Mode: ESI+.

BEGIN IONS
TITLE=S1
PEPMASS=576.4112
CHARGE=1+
57.0705 51 C4H9+
87.0443 13 C4H7O2+
89.0599 100 C4H9O2+
93.0698 3
107.0705 2
121.0649 27 C8H9O+
131.0703 5 C6H11O3+
133.0861 66 C6H13O3+
147.0808 12 C10H11O+
149.0964 4 C10H13O+
163.1117 3
165.0913 20 C10H13O2+
167.1073 2
177.1125 18 C8H17O4+
191.1066 4
209.1174 7 C12H17O3+
221.1390 3
233.1903 26 C16H25O+
235.1322 2
255.1600 2
277.2162 38 C18H29O2+
278.2179 2
321.2425 7
359.2052 2
447.2587 10 C22H39O9+
447.3456 4
559.3854 12 C30H55O9+
576.4130 4 C30H58NO9+ precursor
END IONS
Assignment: [M+NH4]+ of C30H54O9; best candidate, uncertain: Anapoe-X-114, CC(C)(C)CC(C)(C)c1ccc(OCCOCCOCCOCCOCCOCCOCCOCCO)cc1. Retention time: 5.2 min.
Chance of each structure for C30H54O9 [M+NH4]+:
  Anapoe-X-114, CC(C)(C)CC(C)(C)c1ccc(OCCOCCOCCOCCOCCOCCOCCOCCO)cc1: 0.54
  CCCCCCCCc1ccc(OCCOCCOCCOCCOCCOCCOCCOCCO)cc1: 0.11
  none of these: 0.35

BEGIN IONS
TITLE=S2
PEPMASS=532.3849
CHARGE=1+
57.0705 53 C4H9+ (*C(C)(C)C)
87.0443 10 C4H7O2+
89.0599 100
93.0701 3
107.0704 3
121.0650 37 C8H9O+
131.0705 3
133.0861 69
147.0807 12 C10H11O+
149.0967 5 C10H13O+
165.0913 29 C10H13O2+
167.1075 2
177.1127 21
191.1068 4
209.1177 12 C12H17O3+
221.1393 3
233.1904 23 C16H25O+ (*CCOc1ccc(C(C)(C)CC(C)(C)C)cc1)
259.2056 2
277.2162 36 C18H29O2+ (*CCOCCOc1ccc(C(C)(C)CC(C)(C)C)cc1)
278.2207 2
315.1798 4
321.2425 8
359.2079 2
403.2333 22 C20H35O8+ (*c1ccc(OCCOCCOCCOCCOCCOCCOCCO)cc1)
447.3471 5
515.3586 21 C28H51O8+
516.3628 2
532.3864 4 C28H54NO8+ precursor
END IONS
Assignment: Likely CC(C)(C)CC(C)(C)c1ccc(OCCOCCOCCOCCOCCOCCOCCO)cc1 (C28H50O8, [M+NH4]+). Likely class: Benzene and substituted derivatives. Retention time: 5.2 min.
Chance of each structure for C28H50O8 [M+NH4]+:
  CC(C)(C)CC(C)(C)c1ccc(OCCOCCOCCOCCOCCOCCOCCO)cc1: 0.77
  none of these: 0.23

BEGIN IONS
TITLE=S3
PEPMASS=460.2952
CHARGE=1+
57.0705 25 C4H9+
71.0860 26 C5H11+
85.1014 19 C6H13+
89.0599 100 C4H9O2+
97.1013 2
107.0704 9 C4H11O3+
119.0856 15 C9H11+
133.0861 43 C6H13O3+
135.0808 5 C9H11O+
151.0969 6 C6H15O4+
177.1126 12 C8H17O4+
195.1229 35 C8H19O5+
257.2471 4
363.3112 80 C20H43O5+
364.3144 5
447.3476 4
END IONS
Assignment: [M+NH4]+ of C20H42O8S; probably CCCCCCCCCCCCOCCOCCOCCOCCOS(=O)(=O)O or a near isomer. Likely class: Organic sulfuric acids and derivatives. Retention time: 5.3 min.
Chance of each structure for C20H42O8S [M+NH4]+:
  CCCCCCCCCCCCOCCOCCOCCOCCOS(=O)(=O)O: 0.74
  none of these: 0.26

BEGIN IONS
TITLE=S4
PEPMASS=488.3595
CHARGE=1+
57.0705 53 C4H9+ (*C(C)(C)C)
87.0442 7 C4H7O2+
89.0599 100
93.0702 5 C7H9+
121.0649 51 C8H9O+
133.0862 67
142.9388 2
147.0806 10 C10H11O+
149.0966 4
165.0913 37 C10H13O2+
177.1128 17
209.1175 15 C12H17O3+
233.1903 19 C16H25O+ (*CCOc1ccc(C(C)(C)CC(C)(C)C)cc1)
271.1548 4
277.2159 33
315.1807 4 C16H27O6+
321.2428 5
359.2070 49 C18H31O7+ (*c1ccc(OCCOCCOCCOCCOCCOCCO)cc1)
360.2112 4
363.3101 3
447.3463 4
471.3311 24 C26H47O7+
END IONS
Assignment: Likely CC(C)(C)CC(C)(C)c1ccc(OCCOCCOCCOCCOCCOCCO)cc1 (C26H46O7, [M+NH4]+). Likely class: Benzene and substituted derivatives. Retention time: 5.3 min.
Chance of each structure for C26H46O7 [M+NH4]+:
  CC(C)(C)CC(C)(C)c1ccc(OCCOCCOCCOCCOCCOCCO)cc1: 0.78
  none of these: 0.22

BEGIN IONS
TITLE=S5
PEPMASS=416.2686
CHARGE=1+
57.0705 27 C4H9+
71.0860 21 C5H11+
76.0397 5
85.1014 19 C6H13+
89.0599 100 C4H9O2+
107.0705 7 C4H11O3+
119.0858 21 C9H11+
120.0891 3
133.0860 28 C6H13O3+
151.0967 83 C6H15O4+
319.2845 65 C18H39O4+
320.2890 7
END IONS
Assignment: [M+NH4]+ of C18H38O7S; a weak lead is 2-[2-(2-dodecoxyethoxy)ethoxy]ethyl hydrogen sulfate, CCCCCCCCCCCCOCCOCCOCCOS(=O)(=O)O or something close to it. Likely class: Organic sulfuric acids and derivatives. Retention time: 5.3 min.
Chance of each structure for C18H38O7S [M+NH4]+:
  2-[2-(2-dodecoxyethoxy)ethoxy]ethyl hydrogen sulfate, CCCCCCCCCCCCOCCOCCOCCOS(=O)(=O)O: 0.68
  none of these: 0.32

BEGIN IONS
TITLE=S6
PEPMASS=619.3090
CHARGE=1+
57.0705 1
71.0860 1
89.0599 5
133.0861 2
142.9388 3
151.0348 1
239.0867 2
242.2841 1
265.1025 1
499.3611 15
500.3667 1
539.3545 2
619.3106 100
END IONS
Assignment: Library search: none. No formula scored well. Precursor loses SO3 to 539.3545. Small ions: 133.0861 C6H13O3+, 89.0599 C4H9O2+, 71.0860 C5H11+. Possible markers: 89.0599 (polyethylene glycol unit). Retention time: 5.3 min.

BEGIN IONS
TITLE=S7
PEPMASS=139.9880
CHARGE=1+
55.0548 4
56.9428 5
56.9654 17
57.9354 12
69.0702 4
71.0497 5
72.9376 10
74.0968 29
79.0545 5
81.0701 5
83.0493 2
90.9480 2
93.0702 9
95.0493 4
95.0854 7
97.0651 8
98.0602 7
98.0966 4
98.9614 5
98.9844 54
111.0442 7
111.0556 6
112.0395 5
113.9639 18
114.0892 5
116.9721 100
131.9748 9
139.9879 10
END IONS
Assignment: Reads as inorganic or metal-containing ion. A better scan would help confirm this. Retention time: 5.3 min.

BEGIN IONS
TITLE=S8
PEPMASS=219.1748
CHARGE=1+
57.0704 20 C4H9+
84.0446 2
90.0551 1
91.0543 5 C7H7+
95.0857 1
102.0550 2
105.0701 1 C8H9+
107.0855 1
109.1015 1
119.0857 2 C9H11+
131.0854 1
133.1014 1
135.0805 1 C9H11O+
135.1170 1 C10H15+
136.0759 2
137.0965 1 C9H13O+
145.1012 1
155.9337 1
159.1173 2 C12H15+
161.1333 1 C12H17+
163.1120 6 C11H15O+
173.1330 1
177.1278 1
201.1276 1
203.1444 3
219.1749 100 C15H23O+ precursor
END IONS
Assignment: Ion C15H23O+, likely [M+H]+ of C15H22O; structure open. Retention time: 5.3 min.
Chance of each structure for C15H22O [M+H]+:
  3,5-Di-tert-butylbenzaldehyde, CC(C)(C)c1cc(C=O)cc(C(C)(C)C)c1: 0.20
  none of these: 0.80

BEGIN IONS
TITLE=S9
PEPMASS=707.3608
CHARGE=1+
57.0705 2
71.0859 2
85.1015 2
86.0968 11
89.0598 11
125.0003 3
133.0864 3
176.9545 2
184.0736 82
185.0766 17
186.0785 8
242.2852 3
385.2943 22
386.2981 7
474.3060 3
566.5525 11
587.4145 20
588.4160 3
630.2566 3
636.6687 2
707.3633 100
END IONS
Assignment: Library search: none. No formula scored well. Small ions: 89.0598 C4H9O2+, 86.0968 C5H12N+. Retention time: 5.3 min.

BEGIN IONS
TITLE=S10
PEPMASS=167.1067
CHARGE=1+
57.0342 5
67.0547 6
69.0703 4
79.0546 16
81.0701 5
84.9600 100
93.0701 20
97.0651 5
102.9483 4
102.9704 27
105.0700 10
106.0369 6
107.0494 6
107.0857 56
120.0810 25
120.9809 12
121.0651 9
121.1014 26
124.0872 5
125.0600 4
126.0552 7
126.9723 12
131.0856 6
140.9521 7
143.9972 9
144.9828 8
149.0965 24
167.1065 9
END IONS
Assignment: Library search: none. No formula scored well. Precursor loses H2O to 149.0965, CH2O2 to 121.1014, C2H4O2 to 107.0857. Small ions: 149.0965 C10H13O+, 124.0872 C6H10N3+, 121.1014 C9H13+, 121.0651 C8H9O+, 120.0810 C8H10N+, 107.0857 C8H11+, 107.0494 C7H7O+, 105.0700 C8H9+, 93.0701 C7H9+, 81.0701 C6H9+, 79.0546 C6H7+, 67.0547 C5H7+. Possible markers: 120.0810 (phenylalanine immonium). Retention time: 5.3 min.

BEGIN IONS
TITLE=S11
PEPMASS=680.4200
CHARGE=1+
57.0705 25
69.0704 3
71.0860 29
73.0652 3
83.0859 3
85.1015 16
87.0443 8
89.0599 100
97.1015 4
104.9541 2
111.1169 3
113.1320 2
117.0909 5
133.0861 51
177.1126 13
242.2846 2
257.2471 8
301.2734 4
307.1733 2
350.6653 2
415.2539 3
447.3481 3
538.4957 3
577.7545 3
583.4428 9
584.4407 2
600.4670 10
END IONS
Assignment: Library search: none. Formula candidates: C37H62NO8S+ 0.62. The first would be C37H61NO8S as [M+H]+. If C37H62NO8S+: fragment formulas: 301.2734 C18H37O3+, 257.2471 C16H33O2+, 117.0909 C6H13O2+, 87.0443 C4H7O2+, 85.1015 C6H13+, 71.0860 C5H11+, 57.0705 C4H9+. Retention time: 5.3 min.

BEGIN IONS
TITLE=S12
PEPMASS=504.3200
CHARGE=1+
57.0705 20 C4H9+
71.0861 20 C5H11+
73.0652 3
83.0861 2
85.1014 16 C6H13+
89.0599 100 C4H9O2+
97.1016 3
133.0862 50 C6H13O3+
148.0040 3
151.0966 3
177.1123 11 C8H17O4+
239.1487 16 C10H23O6+
257.2488 2
407.3376 66 C22H47O6+
408.3428 4
493.4790 2
END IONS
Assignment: [M+NH4]+ of C22H46O9S; probably C12-alkyl-5-ethoxy-sulfate, CCCCCCCCCCCCOCCOCCOCCOCCOCCOS(=O)(=O)O or a near isomer. Likely class: Organic sulfuric acids and derivatives. Retention time: 5.3 min.
Chance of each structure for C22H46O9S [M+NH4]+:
  C12-alkyl-5-ethoxy-sulfate, CCCCCCCCCCCCOCCOCCOCCOCCOCCOS(=O)(=O)O: 0.73
  none of these: 0.27

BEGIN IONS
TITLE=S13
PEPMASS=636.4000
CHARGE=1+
57.0705 27 C4H9+
59.0496 3
65.0153 3
71.0859 23 C5H11+
73.0654 3
82.0774 3
84.9337 2
85.1016 16 C6H13+
87.0443 16 C4H7O2+
89.0599 100 C4H9O2+
97.1017 4
112.0286 3
117.0915 5 C6H13O2+
133.0861 54 C6H13O3+
177.1124 16 C8H17O4+
242.2856 12 C16H36N+
257.2482 4 C16H33O2+
283.8404 4
301.2747 5 C18H37O3+
371.2281 5 C16H35O9+
433.1104 3
539.4171 24 C28H59O9+
556.4448 11
END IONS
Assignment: Ion C28H62NO12S+, likely [M+NH4]+ of C28H58O12S; structure open. Likely class: Organic sulfuric acids and derivatives. Retention time: 5.3 min.
Chance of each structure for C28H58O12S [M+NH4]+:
  CCCCCCCCCCCCOCCOCCOCCOCCOCCOCCOCCOCCOS(=O)(=O)O: 0.50
  none of these: 0.50

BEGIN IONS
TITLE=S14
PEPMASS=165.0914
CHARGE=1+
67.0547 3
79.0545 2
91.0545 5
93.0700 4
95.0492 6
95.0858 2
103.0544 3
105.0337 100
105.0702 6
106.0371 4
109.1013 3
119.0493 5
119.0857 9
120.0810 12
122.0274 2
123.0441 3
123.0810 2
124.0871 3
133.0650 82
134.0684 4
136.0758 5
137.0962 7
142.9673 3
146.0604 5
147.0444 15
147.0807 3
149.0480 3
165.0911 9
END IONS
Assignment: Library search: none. Formula candidates: C10H13O2+ 0.88. If C10H13O2+: assigned ions: 137.0962 C9H13O+, 133.0650 C9H9O+, 119.0857 C9H11+, 119.0493 C8H7O+, 105.0702 C8H9+, 105.0337 C7H5O+, 95.0492 C6H7O+, 91.0545 C7H7+. Precursor loses CH4O to 133.0650. Retention time: 5.3 min.

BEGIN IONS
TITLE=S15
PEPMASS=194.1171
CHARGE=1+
58.0657 16 C3H8N+
76.0397 14 C2H6NO2+
89.0599 9
91.0545 24 C7H7+
93.0700 5 C7H9+
95.0493 4 C6H7O+
105.0337 34 C7H5O+
107.0497 6 C7H7O+
107.0855 5 C8H11+
111.9684 6
119.0494 33 C8H7O+
120.0445 9 C7H6NO+
125.9641 5
131.0858 4 C10H11+
133.1016 12 C10H13+
135.0443 50 C8H7O2+
135.0806 6 C9H11O+
135.1171 9 C10H15+
138.0664 13
145.0291 11
148.0759 4 C9H10NO+
149.0235 10
149.0600 7 C9H9O2+
153.0550 9
162.0555 6
167.0705 5
177.0552 27
194.1179 100 C11H16NO2+ precursor
END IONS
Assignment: Tentative composition C11H16NO2+. Retention time: 5.3 min.

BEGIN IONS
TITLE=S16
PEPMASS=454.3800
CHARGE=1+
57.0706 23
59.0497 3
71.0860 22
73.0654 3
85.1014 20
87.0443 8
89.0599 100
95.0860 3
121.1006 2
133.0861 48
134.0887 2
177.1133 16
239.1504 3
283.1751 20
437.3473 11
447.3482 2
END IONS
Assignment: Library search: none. No formula scored well. Small ions: 133.0861 C6H13O3+, 89.0599 C4H9O2+, 87.0443 C4H7O2+, 85.1014 C6H13+, 71.0860 C5H11+, 57.0706 C4H9+. Possible markers: 133.0861 (polyethylene glycol unit), 89.0599 (polyethylene glycol unit). Retention time: 5.4 min.

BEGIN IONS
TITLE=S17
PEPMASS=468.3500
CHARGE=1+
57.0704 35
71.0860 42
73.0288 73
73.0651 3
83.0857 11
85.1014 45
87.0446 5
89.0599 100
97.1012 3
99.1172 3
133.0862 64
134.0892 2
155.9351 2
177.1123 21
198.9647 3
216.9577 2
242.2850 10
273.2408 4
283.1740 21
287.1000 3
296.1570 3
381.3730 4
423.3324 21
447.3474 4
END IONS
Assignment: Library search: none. No formula scored well. Small ions: 133.0862 C6H13O3+, 89.0599 C4H9O2+, 87.0446 C4H7O2+, 85.1014 C6H13+, 83.0857 C6H11+, 73.0288 C3H5O2+, 71.0860 C5H11+, 57.0704 C4H9+. Possible markers: 133.0862 (polyethylene glycol unit), 89.0599 (polyethylene glycol unit). Retention time: 5.4 min.

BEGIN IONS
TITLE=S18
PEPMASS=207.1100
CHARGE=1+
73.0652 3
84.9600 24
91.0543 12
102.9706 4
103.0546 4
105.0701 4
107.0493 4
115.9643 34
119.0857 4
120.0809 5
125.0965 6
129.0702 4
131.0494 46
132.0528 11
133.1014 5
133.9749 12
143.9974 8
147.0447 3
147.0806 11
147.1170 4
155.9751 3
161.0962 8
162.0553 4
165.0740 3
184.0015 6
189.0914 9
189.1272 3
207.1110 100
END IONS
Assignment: Tentative composition C9H16N2NaO2+. Another ion of the same compound would help confirm this. Some main peaks are unassigned, so the spectrum may be mixed. Retention time: 5.4 min.

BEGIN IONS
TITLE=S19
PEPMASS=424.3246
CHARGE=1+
57.0704 40 C4H9+
59.0499 2
71.0860 44 C5H11+
73.0288 69 C3H5O2+
81.0701 3
83.0858 11 C6H11+
85.1015 54 C6H13+
87.0443 4
89.0599 100 C4H9O2+
99.1171 4
107.0713 3
117.0912 2
133.0861 65 C6H13O3+
151.0968 4 C6H15O4+
177.1125 12 C8H17O4+
184.0742 3
195.1227 4 C8H19O5+
224.0304 4
229.2188 3
239.1493 41 C10H23O6+
273.2429 2
372.9673 2
379.3061 35 C20H43O6+
406.8214 2
407.3381 2
END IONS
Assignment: Tentative composition C21H46NO7+. A better scan would help confirm this. Retention time: 5.4 min.

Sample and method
Source: Homo sapiens
Mass spectrometer: Q Exactive
Run details: clinical group: healthy; method: C18 positive ESI, Q Exactive; extract: methanol; material: urine
Title: Amerindians UrbanizationGradient
Repository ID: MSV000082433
